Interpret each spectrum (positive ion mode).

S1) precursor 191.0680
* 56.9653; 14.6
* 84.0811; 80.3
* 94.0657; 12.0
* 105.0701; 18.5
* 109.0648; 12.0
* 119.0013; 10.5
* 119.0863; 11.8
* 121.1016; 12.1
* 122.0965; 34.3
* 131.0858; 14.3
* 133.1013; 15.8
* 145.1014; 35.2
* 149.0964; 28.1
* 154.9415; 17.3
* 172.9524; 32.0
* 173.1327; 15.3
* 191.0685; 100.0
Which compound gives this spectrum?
Low-mass fragments fit 119.0863 C9H11+, 109.0648 C7H9O+, 105.0701 C8H9+, 84.0811 C5H10N+. RT = 1.3 min

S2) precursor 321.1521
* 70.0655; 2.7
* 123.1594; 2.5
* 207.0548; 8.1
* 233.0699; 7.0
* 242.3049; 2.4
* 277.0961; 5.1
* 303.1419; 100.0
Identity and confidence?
Formula candidates: C18H25O3S+, score 0.12. Mass differences fit H2O to 303.1419. RT = 1.3 min

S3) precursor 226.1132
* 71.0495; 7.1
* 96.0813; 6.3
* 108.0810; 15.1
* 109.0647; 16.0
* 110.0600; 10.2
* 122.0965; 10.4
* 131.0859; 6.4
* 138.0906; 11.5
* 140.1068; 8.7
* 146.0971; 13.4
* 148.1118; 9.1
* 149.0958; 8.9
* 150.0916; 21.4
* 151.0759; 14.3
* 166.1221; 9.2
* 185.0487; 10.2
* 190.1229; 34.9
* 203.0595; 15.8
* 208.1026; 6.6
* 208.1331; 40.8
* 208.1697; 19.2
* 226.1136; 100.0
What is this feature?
Mass differences fit H2O to 208.1026. Low-mass fragments fit 150.0916 C9H12NO+, 148.1118 C10H14N+, 146.0971 C10H12N+. RT = 1.3 min

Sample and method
Organism or sample type: Homo sapiens
Mass spectrometer: Q Exactive
Study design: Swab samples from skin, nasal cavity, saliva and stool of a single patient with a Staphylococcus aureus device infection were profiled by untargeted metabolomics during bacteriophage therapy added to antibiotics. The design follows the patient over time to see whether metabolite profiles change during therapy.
Material: saliva swab
Method: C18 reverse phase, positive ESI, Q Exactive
Treatment: bacteriophage therapy with antibiotics
Extract: methanol-water (4:1)
Clinical group: Staphylococcus aureus device infection
Time: day 4
Data set: Bacteriophage
